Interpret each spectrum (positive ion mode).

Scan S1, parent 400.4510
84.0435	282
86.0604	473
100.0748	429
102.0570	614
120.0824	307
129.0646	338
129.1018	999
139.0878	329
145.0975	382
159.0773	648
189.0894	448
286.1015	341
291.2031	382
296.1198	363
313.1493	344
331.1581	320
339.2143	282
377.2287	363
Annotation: By mass alone: 86.0604 C4H8NO+. No formula scored well. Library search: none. tR 172 s.

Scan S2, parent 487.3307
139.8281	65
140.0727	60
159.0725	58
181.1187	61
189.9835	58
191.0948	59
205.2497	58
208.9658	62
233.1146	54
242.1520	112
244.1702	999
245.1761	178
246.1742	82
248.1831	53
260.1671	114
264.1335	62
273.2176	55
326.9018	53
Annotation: Best ion formula, uncertain: C32H43N2O2+. This scan alone may not settle the call. Confidence 0.54. tR 314 s.
Assigned peaks: 242.1520: C16H20NO+ | 244.1702: C16H22NO+

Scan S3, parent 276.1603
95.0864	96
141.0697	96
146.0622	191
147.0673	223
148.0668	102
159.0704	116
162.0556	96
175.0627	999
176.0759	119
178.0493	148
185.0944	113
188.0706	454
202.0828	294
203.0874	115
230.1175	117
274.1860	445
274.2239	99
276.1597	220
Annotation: C16H22NO3+; most likely C16H21NO3 as [M+H]+. No structure assigned. Confidence 0.88. tR 313 s.
Assigned peaks: 95.0864: C7H11+ | 141.0697: C11H9+ | 147.0673: C9H9NO+• | 162.0556: C9H8NO2+ | 175.0627: C10H9NO2+• | 178.0493: C9H8NO3+ loss of C7H14 | 185.0944: C13H13O+ loss of C3H9NO2 | 188.0706: C11H10NO2+ loss of C5H12O | 230.1175: C14H16NO2+ loss of C2H6O | 276.1597: C16H22NO3+ precursor

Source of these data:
Sample origin: Pseudomonas aeruginosa
Mass spectrometer: maXis
This injection: strain: PACF09; treatment: no bicarbonate (control)
Dataset: Bicarbonate and Pseudomonas 3D
Tags: 3D Microbial culture
